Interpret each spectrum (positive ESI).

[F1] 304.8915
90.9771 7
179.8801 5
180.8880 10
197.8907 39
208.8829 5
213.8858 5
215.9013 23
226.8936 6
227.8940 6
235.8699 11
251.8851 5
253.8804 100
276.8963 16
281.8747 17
Reads as inorganic or metal-containing ion. Elutes at 16 s.

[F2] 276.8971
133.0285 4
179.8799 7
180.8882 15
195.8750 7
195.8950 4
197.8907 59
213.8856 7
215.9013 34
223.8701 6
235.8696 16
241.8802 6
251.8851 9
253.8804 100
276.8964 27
Reads as inorganic or metal-containing ion. Elutes at 16 s.

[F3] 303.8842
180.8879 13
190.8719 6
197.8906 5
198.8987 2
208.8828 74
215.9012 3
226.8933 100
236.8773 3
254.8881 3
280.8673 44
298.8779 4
Reads as inorganic or metal-containing ion. Elutes at 17 s.

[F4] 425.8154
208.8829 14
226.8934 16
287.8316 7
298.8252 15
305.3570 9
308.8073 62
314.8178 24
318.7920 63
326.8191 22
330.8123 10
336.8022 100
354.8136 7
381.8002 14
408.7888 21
Reads as inorganic or metal-containing ion. Elutes at 17 s.

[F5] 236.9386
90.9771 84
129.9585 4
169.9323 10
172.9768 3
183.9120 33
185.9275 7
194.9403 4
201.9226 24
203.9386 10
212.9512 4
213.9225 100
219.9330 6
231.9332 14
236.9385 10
Reads as inorganic or metal-containing ion. Elutes at 17 s.

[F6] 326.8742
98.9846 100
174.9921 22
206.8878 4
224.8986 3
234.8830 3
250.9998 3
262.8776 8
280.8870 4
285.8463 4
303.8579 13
Reads as inorganic or metal-containing ion. Elutes at 18 s.

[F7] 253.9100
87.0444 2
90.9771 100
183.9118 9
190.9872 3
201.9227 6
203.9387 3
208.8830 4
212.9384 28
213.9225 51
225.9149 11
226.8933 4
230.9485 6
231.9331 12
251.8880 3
Reads as inorganic or metal-containing ion. Elutes at 18 s.

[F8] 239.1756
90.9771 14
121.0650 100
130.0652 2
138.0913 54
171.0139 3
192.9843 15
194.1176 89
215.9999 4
Precursor loses C2H7N to 194.1176. Likely formula C13H19NO2 ([M+NH4]+, ion C13H23N2O2+). Class: Phenols. Elutes at 41 s.
Possible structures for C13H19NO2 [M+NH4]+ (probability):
  0.13 CCC(C)C(=O)NCCc1ccc(O)cc1
  0.08 C5:0 Tyramine, CCCCC(=O)NCCc1ccc(O)cc1
  0.06 N-[2-(4-hydroxyphenyl)ethyl]-3-methylbutanamide, CC(C)CC(=O)NCCc1ccc(O)cc1
  0.73 something else

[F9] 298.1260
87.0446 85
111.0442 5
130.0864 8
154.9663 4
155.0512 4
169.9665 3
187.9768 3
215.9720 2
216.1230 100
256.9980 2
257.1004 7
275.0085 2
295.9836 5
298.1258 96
Main product ions: 257.1004 C10H18NaO6+, 216.1230 C10H18NO4+, 130.0864 C6H12NO2+, 87.0446 C4H7O2+. [M+Na]+ of C12H21NO6; best candidate, uncertain: 2-[bis(2-acetyloxyethyl)amino]ethyl acetate, CC(=O)OCCN(CCOC(C)=O)CCOC(C)=O. Class: Carboxylic acids and derivatives. Elutes at 47 s.
Possible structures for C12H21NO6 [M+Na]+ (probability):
  0.67 2-[bis(2-acetyloxyethyl)amino]ethyl acetate, CC(=O)OCCN(CCOC(C)=O)CCOC(C)=O
  0.33 something else

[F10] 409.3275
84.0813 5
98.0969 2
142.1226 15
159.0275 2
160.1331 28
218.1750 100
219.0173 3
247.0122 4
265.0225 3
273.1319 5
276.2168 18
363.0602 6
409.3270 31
Main product ions: 276.2168 C14H30NO4+, 218.1750 C11H24NO3+, 160.1331 C8H18NO2+, 142.1226 C8H16NO+. Likely formula C20H44N2O6 ([M+H]+, ion C20H45N2O6+). Elutes at 47 s.
Possible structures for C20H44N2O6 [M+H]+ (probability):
  0.10 CC(O)COC(C)CN(CCN(CC(C)O)CC(C)OCC(C)O)CC(C)O (in silico)
  0.90 something else

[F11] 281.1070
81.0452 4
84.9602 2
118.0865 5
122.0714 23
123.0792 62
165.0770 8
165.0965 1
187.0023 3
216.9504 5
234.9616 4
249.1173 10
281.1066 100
Likely formula C12H16N4O2S ([M+H]+, ion C12H17N4O2S+). Elutes at 47 s.
Possible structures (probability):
  0.44 Cc1ncc(Cn2c(C)c(CCO)sc2=O)c(N)n1 as [M+H]+
  0.17 Cc1ncc(C[n+]2csc(CCOO)c2C)c(N)n1 as [M]+
  0.39 something else

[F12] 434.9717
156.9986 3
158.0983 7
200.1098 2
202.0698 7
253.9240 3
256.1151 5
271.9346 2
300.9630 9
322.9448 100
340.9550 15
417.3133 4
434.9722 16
Reads as inorganic or metal-containing ion. Elutes at 48 s.

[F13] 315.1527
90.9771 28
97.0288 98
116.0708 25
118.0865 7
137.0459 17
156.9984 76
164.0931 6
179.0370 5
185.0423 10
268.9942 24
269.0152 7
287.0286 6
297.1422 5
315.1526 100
Ion formula probably C12H24N2NaO6+. This ion alone may not settle the call. Elutes at 49 s.

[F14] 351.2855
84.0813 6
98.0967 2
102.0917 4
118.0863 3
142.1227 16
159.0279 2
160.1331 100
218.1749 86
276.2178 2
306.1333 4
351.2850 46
Fragments: 218.1749 C11H24NO3+, 160.1331 C8H18NO2+, 142.1227 C8H16NO+. [M+H]+ of C17H38N2O5; best candidate, uncertain: CC(O)COC(C)CN(CCN(CC(C)O)CC(C)O)CC(C)O. Elutes at 49 s.
Possible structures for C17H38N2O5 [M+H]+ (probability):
  0.62 CC(O)COC(C)CN(CCN(CC(C)O)CC(C)O)CC(C)O
  0.38 something else

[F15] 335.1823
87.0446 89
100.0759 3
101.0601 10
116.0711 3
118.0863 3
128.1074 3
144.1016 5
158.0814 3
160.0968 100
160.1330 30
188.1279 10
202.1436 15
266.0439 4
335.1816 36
Low-mass fragments fit 101.0601 C5H9O2+, 87.0446 C4H7O2+. Formula candidates: C14H27N2O7+ 0.11. Elutes at 50 s.

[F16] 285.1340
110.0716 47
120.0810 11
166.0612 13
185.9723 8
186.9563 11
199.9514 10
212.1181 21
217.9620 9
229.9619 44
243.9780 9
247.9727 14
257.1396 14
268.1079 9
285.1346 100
Precursor loses NH3 to 268.1079, CO to 257.1396. Composition C15H17N4O2+; not identified further. This scan alone may not settle the call. Elutes at 51 s.

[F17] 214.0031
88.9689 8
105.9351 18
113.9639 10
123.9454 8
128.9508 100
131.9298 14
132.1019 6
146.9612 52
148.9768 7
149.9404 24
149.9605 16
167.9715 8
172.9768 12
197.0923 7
Reads as inorganic or metal-containing ion. Elutes at 55 s.

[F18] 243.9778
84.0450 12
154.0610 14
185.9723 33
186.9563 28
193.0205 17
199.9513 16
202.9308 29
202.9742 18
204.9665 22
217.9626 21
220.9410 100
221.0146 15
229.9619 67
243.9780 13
Reads as inorganic or metal-containing ion. Elutes at 57 s.

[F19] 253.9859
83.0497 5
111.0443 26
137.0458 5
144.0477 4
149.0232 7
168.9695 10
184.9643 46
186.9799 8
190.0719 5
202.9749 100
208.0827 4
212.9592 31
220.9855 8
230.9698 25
Reads as inorganic or metal-containing ion. Elutes at 57 s.

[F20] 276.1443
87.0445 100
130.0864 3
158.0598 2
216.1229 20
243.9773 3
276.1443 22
Precursor loses C2H4O2 to 216.1229. [M+H]+ of C12H21NO6, probably 2-[bis(2-acetyloxyethyl)amino]ethyl acetate, CC(=O)OCCN(CCOC(C)=O)CCOC(C)=O. Class: Carboxylic acids and derivatives. Elutes at 61 s.
Possible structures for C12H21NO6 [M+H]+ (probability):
  0.76 2-[bis(2-acetyloxyethyl)amino]ethyl acetate, CC(=O)OCCN(CCOC(C)=O)CCOC(C)=O
  0.24 something else

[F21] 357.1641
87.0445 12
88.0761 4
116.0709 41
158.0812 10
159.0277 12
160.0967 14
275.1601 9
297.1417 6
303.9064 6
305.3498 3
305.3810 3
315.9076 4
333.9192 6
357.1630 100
Precursor loses C2H4O2 to 297.1417. Low-mass fragments fit 158.0812 C7H12NO3+, 116.0709 C5H10NO2+, 87.0445 C4H7O2+. Elutes at 65 s.

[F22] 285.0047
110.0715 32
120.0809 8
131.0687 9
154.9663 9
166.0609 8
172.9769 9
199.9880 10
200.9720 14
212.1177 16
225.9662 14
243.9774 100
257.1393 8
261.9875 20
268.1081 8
Reads as inorganic or metal-containing ion. Elutes at 65 s.

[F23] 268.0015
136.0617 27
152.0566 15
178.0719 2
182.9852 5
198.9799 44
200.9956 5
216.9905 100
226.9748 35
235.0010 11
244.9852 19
Ion formula probably C11H7ClNO5+. Elutes at 68 s.

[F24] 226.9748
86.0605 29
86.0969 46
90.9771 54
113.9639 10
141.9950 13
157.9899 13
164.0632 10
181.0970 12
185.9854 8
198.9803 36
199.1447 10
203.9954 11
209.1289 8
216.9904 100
Reads as metal adduct ion. Elutes at 68 s.

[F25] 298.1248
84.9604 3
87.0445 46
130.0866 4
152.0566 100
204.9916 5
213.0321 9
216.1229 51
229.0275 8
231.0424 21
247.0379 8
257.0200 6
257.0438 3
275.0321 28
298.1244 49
Composition C12H21NNaO6+; not identified further. Elutes at 74 s.

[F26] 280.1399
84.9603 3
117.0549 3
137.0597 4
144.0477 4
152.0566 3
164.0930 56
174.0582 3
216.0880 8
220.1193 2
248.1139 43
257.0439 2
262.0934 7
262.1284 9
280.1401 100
Precursor loses H2O to 262.1284, CH4O to 248.1139. Likely formula C12H17N5O3 ([M+H]+, ion C12H18N5O3+). This scan alone may not settle the call. Elutes at 75 s.

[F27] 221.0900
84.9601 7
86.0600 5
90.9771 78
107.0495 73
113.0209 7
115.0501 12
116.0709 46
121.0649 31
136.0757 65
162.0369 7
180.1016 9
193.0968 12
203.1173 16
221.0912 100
Low-mass fragments fit 136.0757 C8H10NO+, 116.0709 C5H10NO2+, 107.0495 C7H7O+. Possible markers: 136.0757 (tyrosine immonium). Elutes at 78 s.

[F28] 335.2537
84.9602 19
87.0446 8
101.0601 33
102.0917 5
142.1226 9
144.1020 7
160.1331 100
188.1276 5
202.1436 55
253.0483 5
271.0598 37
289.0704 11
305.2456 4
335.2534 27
Likely formula C16H34N2O5 ([M+H]+, ion C16H35N2O5+). Elutes at 79 s.
Possible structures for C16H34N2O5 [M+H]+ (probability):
  0.15 CC(=O)OC(C)CN(CCN(CC(C)O)CC(C)O)CC(C)O (in silico)
  0.85 something else

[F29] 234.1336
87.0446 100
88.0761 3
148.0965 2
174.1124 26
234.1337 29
Precursor loses C2H4O2 to 174.1124. Assigned ions: 174.1124 C8H16NO3+, 87.0446 C4H7O2+. [M+H]+ of C10H19NO5; best candidate, uncertain: 2-[2-acetyloxyethyl(2-hydroxyethyl)amino]ethyl acetate, CC(=O)OCCN(CCO)CCOC(C)=O. Elutes at 86 s.
Possible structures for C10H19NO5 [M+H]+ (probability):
  0.64 2-[2-acetyloxyethyl(2-hydroxyethyl)amino]ethyl acetate, CC(=O)OCCN(CCO)CCOC(C)=O
  0.36 something else

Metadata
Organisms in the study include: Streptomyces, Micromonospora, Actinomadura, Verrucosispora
Mass spectrometer: Q Exactive
Sample metadata: time: 7 days; material: bacterial culture crude extract; strain: PTE-020; method: Q Exactive, C18, positive mode; extract: ethyl acetate; medium: medium A1
Project: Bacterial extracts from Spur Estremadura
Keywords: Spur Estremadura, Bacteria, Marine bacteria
